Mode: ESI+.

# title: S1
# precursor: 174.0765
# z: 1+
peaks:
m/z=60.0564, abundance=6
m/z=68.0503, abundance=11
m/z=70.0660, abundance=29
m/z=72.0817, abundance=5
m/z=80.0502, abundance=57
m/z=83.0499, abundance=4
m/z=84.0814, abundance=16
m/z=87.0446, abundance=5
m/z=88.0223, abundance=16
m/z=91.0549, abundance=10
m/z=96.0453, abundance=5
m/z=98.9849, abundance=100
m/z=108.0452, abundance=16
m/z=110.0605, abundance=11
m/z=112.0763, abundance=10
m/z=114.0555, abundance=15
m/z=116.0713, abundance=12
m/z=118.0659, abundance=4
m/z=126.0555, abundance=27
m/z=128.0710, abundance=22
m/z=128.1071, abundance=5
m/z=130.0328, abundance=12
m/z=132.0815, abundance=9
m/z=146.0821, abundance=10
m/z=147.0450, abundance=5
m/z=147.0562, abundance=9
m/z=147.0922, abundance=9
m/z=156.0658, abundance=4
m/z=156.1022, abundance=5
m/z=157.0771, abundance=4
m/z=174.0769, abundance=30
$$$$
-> Ion formula probably C7H12NO4+. (p = 0.76). tR 0.5 min.
Peak assignments: 174.0769 C7H12NO4+ precursor | 156.0658 C7H10NO3+ | 146.0821 C6H12NO3+ | 128.0710 C6H10NO2+ | 126.0555 C6H8NO2+ | 116.0713 C5H10NO2+ | 114.0555 C5H8NO2+ | 112.0763 C6H10NO+ | 110.0605 C6H8NO+ | 108.0452 C6H6NO+ | 96.0453 C5H6NO+ | 87.0446 C4H7O2+ | 84.0814 C5H10N+ | 83.0499 C5H7O+ | 80.0502 C5H6N+ | 72.0817 C4H10N+ | 70.0660 C4H8N+ | 68.0503 C4H6N+

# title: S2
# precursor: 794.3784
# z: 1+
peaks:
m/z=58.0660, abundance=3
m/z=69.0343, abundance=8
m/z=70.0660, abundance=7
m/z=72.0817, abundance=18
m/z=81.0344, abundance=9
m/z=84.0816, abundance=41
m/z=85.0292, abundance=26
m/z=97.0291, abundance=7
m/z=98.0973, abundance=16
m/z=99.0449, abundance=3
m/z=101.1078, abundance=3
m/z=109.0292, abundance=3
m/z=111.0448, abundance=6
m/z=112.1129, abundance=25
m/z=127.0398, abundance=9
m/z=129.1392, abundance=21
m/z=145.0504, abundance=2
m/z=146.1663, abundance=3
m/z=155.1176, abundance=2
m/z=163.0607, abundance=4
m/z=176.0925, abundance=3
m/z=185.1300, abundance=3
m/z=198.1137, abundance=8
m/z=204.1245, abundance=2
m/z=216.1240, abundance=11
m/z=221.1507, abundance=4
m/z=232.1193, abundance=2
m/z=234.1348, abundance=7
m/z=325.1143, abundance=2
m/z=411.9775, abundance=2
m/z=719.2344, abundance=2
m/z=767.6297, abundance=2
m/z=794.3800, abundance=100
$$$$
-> Fragments with one fitting formula: 163.0607 C6H11O5+, 146.1663 C7H20N3+, 145.0504 C6H9O4+, 129.1392 C7H17N2+, 127.0398 C6H7O3+, 112.1129 C7H14N+, 111.0448 C6H7O2+, 109.0292 C6H5O2+, 101.1078 C5H13N2+, 99.0449 C5H7O2+, 98.0973 C6H12N+, 97.0291 C5H5O2+, 85.0292 C4H5O2+, 84.0816 C5H10N+, 81.0344 C5H5O+, 69.0343 C4H5O+. Possible markers: 84.0816 (lysine or pipecolate immonium). No confident formula. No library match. tR 0.5 min.

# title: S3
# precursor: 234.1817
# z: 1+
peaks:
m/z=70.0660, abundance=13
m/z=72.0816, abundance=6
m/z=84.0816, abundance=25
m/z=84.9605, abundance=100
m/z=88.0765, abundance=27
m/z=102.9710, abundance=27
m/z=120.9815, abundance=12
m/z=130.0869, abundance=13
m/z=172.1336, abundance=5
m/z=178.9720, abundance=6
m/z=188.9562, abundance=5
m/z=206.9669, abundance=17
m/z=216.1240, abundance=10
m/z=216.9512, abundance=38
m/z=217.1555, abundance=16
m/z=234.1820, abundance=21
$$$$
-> C10H24N3O3+; most likely C10H23N3O3 as [M+H]+. No structure assigned. Some main peaks are unassigned, so the spectrum may be mixed. tR 0.5 min.

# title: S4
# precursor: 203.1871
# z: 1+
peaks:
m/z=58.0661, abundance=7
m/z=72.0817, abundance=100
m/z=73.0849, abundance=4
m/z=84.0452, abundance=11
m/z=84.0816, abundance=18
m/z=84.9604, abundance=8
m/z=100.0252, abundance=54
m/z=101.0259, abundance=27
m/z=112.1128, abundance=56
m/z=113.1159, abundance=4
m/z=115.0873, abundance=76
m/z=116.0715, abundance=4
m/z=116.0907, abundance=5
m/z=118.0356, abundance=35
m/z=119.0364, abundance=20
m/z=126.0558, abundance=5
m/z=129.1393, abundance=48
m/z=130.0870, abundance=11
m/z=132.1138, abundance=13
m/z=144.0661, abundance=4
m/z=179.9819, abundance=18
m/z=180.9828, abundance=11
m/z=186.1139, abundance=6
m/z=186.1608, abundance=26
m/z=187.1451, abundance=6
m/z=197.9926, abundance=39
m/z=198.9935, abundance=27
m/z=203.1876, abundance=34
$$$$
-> C9H23N4O+; most likely C9H22N4O as [M+H]+. No structure assigned. (p = 0.80). tR 0.6 min.
Peak assignments: 203.1876 C9H23N4O+ precursor | 186.1608 C9H20N3O+ | 132.1138 C5H14N3O+ | 129.1393 C7H17N2+ | 115.0873 C5H11N2O+ | 112.1128 C7H14N+ | 84.0816 C5H10N+ | 84.0452 C4H6NO+ | 72.0817 C4H10N+ | 58.0661 C3H8N+

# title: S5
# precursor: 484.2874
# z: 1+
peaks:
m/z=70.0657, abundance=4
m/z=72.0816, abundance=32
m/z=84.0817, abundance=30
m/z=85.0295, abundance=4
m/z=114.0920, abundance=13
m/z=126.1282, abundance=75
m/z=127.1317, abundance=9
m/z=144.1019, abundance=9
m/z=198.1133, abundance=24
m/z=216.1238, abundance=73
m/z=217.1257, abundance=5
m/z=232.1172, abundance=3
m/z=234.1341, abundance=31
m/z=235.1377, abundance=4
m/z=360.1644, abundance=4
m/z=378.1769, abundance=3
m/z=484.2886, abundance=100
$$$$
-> Fragments with one fitting formula: 126.1282 C8H16N+, 114.0920 C6H12NO+, 84.0817 C5H10N+, 72.0816 C4H10N+, 70.0657 C4H8N+. Possible markers: 84.0817 (lysine or pipecolate immonium). No confident formula. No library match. tR 0.5 min.

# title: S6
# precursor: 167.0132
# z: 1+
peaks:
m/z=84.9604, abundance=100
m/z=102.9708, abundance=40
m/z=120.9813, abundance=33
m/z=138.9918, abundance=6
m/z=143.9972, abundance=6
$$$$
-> Likely inorganic or metal-containing ion. (p = 0.80). tR 0.6 min.

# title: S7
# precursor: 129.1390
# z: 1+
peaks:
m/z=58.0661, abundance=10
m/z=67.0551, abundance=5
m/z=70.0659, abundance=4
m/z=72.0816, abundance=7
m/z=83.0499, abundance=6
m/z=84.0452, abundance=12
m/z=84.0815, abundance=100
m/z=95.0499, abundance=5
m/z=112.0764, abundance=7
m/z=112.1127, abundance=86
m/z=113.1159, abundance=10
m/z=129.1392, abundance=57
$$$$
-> C7H17N2+; most likely C7H16N2 as [M+H]+. No structure assigned. (p = 0.87). tR 0.5 min.
Peak assignments: 129.1392 C7H17N2+ precursor | 112.1127 C7H14N+ | 84.0815 C5H10N+ | 72.0816 C4H10N+ | 70.0659 C4H8N+ | 67.0551 C5H7+ | 58.0661 C3H8N+
Candidates for C7H16N2 [M+H]+, with the chance of each: 0.14 3-pyrrolidin-1-ylpropan-1-amine, NCCCN1CCCC1 | 0.04 3-(butylideneamino)propan-1-amine, CCCC=NCCCN | 0.82 something else

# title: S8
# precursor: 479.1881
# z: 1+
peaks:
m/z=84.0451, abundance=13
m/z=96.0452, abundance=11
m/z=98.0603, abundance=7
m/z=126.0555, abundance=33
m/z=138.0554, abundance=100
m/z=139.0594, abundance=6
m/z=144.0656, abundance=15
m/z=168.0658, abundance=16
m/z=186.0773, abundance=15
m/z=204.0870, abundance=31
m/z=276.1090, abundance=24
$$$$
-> Likely (NAG)(NAM)-None, CC(=O)NC1C(OC2C(CO)OC(O)C(NC(C)=O)C2OC(C)C(=O)O)OC(CO)C(O)C1O or a close isomer (C19H32N2O13, [M+H-H2O]+). Likely class: Organooxygen compounds. (p = 0.81). tR 0.5 min.
Peak assignments: 276.1090 C11H18NO7+ | 204.0870 C8H14NO5+ | 186.0773 C8H12NO4+ | 168.0658 C8H10NO3+ | 144.0656 C6H10NO3+ | 138.0554 C7H8NO2+ | 126.0555 C6H8NO2+ | 98.0603 C5H8NO+ | 96.0452 C5H6NO+ | 84.0451 C4H6NO+
Candidates, with the chance of each: 0.24 (NAG)(NAM)-None, CC(=O)NC1C(OC2C(CO)OC(O)C(NC(C)=O)C2OC(C)C(=O)O)OC(CO)C(O)C1O as [M+H-H2O]+ | 0.07 (NAG)(anNAM)-None, CC(=O)NC1C(OC2C3COC(O3)C(NC(C)=O)C2OC(C)C(=O)O)OC(CO)C(O)C1O as [M+H]+ | 0.07 beta-MurNAc-(1->4)-GlcpNAc, CC(=O)NC1C(O)OC(CO)C(OC2OC(CO)C(O)C(OC(C)C(=O)O)C2NC(C)=O)C1O as [M+H-H2O]+ | 0.03 CC(=O)NC1C(OC(=O)C(C)OC2C(O)C(CO)OC(O)C2NC(C)=O)OC(CO)C(O)C1O as [M+H-H2O]+ | 0.59 something else

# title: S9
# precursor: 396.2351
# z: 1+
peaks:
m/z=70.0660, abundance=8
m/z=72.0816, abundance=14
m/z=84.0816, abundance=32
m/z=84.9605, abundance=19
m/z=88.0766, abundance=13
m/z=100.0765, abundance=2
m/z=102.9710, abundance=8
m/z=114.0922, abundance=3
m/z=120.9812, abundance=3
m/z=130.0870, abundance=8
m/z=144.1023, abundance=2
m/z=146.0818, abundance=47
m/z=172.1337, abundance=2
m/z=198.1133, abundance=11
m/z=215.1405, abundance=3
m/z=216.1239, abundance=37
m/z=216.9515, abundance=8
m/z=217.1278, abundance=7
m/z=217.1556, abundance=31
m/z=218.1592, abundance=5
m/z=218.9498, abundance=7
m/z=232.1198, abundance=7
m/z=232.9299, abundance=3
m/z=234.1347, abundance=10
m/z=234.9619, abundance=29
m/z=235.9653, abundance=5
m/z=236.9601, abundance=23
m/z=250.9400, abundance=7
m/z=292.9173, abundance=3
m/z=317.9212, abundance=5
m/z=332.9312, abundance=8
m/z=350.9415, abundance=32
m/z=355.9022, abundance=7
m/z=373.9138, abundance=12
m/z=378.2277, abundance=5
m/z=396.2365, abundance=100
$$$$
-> Fragments with one fitting formula: 172.1337 C9H18NO2+, 146.0818 C6H12NO3+, 144.1023 C7H14NO2+, 130.0870 C6H12NO2+, 114.0922 C6H12NO+, 88.0766 C4H10NO+, 84.0816 C5H10N+, 72.0816 C4H10N+, 70.0660 C4H8N+. Possible markers: 84.0816 (lysine or pipecolate immonium), 70.0660 (proline immonium). No confident formula. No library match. tR 0.6 min.

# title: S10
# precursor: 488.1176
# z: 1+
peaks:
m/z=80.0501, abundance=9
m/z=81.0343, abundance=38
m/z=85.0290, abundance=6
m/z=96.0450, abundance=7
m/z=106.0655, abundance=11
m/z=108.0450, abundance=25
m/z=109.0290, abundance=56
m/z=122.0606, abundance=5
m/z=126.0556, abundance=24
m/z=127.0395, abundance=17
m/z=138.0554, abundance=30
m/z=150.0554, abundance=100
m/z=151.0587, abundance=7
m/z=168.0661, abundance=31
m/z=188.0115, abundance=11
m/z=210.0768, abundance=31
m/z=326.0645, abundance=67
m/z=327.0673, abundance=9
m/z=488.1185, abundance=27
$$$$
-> Precursor loses C6H10O5 to 326.0645. Tentative formulas, best first: C27H22NO6S+, score 0.76; C21H23NNaO11+, score 0.23. The first would be C27H21NO6S as [M+H]+. Under C27H22NO6S+: assigned ions: 326.0645 C21H12NOS+, 210.0768 C10H12NO4+, 168.0661 C8H10NO3+, 150.0554 C8H8NO2+, 138.0554 C7H8NO2+, 127.0395 C6H7O3+, 126.0556 C6H8NO2+, 122.0606 C7H8NO+, 109.0290 C6H5O2+, 108.0450 C6H6NO+, 106.0655 C7H8N+, 96.0450 C5H6NO+, 85.0290 C4H5O2+, 81.0343 C5H5O+, 80.0501 C5H6N+. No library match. tR 0.4 min.

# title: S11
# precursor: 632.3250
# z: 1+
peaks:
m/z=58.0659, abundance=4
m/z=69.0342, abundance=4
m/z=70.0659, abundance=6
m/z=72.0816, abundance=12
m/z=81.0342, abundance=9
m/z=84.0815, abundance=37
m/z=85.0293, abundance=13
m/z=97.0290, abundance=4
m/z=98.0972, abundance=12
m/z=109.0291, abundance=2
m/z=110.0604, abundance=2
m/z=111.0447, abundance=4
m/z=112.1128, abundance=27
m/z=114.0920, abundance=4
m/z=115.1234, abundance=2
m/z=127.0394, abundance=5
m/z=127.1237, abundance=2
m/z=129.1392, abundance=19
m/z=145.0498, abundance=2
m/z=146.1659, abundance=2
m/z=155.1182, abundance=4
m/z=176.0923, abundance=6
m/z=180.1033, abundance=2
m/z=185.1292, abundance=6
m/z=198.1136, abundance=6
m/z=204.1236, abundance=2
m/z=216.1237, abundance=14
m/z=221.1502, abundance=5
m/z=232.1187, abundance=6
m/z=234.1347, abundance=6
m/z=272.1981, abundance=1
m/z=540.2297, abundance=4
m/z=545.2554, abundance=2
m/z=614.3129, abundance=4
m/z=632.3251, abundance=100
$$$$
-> Fragments with one fitting formula: 146.1659 C7H20N3+, 129.1392 C7H17N2+, 127.0394 C6H7O3+, 115.1234 C6H15N2+, 114.0920 C6H12NO+, 112.1128 C7H14N+, 111.0447 C6H7O2+, 98.0972 C6H12N+, 97.0290 C5H5O2+, 85.0293 C4H5O2+, 84.0815 C5H10N+, 81.0342 C5H5O+, 70.0659 C4H8N+, 69.0342 C4H5O+, 58.0659 C3H8N+. Possible markers: 84.0815 (lysine or pipecolate immonium), 70.0659 (proline immonium). Tentative formulas, best first: C25H50N3O15+, score 0.21. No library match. tR 0.5 min.

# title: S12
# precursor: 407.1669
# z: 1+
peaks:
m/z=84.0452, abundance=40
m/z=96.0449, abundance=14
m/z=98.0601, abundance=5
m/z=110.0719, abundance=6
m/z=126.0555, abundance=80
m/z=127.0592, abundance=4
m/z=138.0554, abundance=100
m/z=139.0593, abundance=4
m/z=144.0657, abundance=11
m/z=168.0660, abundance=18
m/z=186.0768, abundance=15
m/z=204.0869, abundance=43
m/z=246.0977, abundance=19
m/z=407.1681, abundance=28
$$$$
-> [M+H-H2O]+ of C16H28N2O11; best candidate, uncertain: NAGOS-2, CC(=O)NC1C(O)OC(CO)C(OC2OC(CO)C(O)C(O)C2NC(C)=O)C1O. Likely class: Organooxygen compounds. (p = 0.68). tR 0.5 min.
Peak assignments: 407.1681 C16H27N2O10+ precursor | 246.0977 C10H16NO6+ | 204.0869 C8H14NO5+ | 186.0768 C8H12NO4+ | 168.0660 C8H10NO3+ | 144.0657 C6H10NO3+ | 138.0554 C7H8NO2+ | 126.0555 C6H8NO2+ | 98.0601 C5H8NO+ | 96.0449 C5H6NO+ | 84.0452 C4H6NO+
Candidates for C16H28N2O11 [M+H-H2O]+, with the chance of each: 0.68 NAGOS-2, CC(=O)NC1C(O)OC(CO)C(OC2OC(CO)C(O)C(O)C2NC(C)=O)C1O | 0.07 GlcpNAc-(1->3)-GalpNAc, CC(=O)NC1C(OC2C(O)C(CO)OC(O)C2NC(C)=O)OC(CO)C(O)C1O | 0.03 CC(=O)NC1C(O)OC(COC2OC(CO)C(O)C(O)C2NC(C)=O)C(O)C1O | 0.22 something else

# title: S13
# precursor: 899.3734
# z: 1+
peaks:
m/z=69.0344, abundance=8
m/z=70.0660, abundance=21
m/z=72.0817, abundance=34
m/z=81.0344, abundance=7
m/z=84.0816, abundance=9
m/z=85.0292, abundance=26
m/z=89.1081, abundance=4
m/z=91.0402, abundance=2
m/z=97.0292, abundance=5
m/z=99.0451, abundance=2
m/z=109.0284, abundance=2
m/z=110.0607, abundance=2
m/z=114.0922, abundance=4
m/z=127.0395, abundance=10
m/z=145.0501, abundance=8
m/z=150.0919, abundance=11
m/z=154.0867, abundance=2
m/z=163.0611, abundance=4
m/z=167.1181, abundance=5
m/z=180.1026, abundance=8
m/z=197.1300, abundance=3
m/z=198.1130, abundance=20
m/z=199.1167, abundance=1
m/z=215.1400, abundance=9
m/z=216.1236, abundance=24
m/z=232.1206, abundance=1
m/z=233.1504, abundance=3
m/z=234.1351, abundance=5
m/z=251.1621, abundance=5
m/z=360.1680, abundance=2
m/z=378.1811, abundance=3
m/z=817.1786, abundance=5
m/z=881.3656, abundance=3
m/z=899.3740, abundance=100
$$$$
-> Fragments with one fitting formula: 163.0611 C6H11O5+, 154.0867 C8H12NO2+, 150.0919 C9H12NO+, 145.0501 C6H9O4+, 127.0395 C6H7O3+, 114.0922 C6H12NO+, 97.0292 C5H5O2+, 89.1081 C4H13N2+, 85.0292 C4H5O2+, 84.0816 C5H10N+, 81.0344 C5H5O+. Possible markers: 84.0816 (lysine or pipecolate immonium). No confident formula. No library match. tR 0.6 min.

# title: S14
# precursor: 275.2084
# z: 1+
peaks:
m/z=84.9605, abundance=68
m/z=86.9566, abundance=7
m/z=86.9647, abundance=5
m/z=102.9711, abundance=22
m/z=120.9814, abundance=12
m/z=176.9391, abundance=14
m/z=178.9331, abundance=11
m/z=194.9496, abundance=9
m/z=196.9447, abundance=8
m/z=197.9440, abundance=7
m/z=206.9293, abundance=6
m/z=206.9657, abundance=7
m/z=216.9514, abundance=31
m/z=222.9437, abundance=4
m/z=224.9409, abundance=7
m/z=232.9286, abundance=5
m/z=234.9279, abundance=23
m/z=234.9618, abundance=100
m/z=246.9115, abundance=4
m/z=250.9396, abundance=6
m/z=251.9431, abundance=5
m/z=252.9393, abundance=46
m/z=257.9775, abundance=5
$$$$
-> Ion formula probably C12H27N4O3+. Another ion of the same compound would help confirm this. Some main peaks are unassigned, so the spectrum may be mixed. tR 0.6 min.

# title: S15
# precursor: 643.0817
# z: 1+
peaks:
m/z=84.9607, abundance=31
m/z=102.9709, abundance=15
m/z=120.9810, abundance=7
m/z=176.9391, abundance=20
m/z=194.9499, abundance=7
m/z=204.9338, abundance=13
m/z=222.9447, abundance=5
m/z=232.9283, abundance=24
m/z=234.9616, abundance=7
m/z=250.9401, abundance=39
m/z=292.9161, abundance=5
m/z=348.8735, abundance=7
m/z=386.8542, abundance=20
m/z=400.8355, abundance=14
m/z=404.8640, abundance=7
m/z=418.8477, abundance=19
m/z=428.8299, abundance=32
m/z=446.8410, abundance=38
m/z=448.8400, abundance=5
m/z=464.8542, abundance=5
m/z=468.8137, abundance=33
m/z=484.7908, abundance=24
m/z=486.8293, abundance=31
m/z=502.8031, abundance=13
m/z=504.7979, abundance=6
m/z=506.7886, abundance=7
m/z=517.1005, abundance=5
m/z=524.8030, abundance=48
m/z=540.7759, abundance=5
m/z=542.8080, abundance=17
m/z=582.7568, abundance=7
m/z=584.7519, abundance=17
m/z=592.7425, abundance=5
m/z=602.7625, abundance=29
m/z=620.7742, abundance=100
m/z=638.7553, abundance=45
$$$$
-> Likely inorganic or metal-containing ion. (p = 0.65). tR 0.6 min.

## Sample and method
Organism or sample type: Cyrtopodium glutiniferum
Instrument: Q Exactive Plus
Preparation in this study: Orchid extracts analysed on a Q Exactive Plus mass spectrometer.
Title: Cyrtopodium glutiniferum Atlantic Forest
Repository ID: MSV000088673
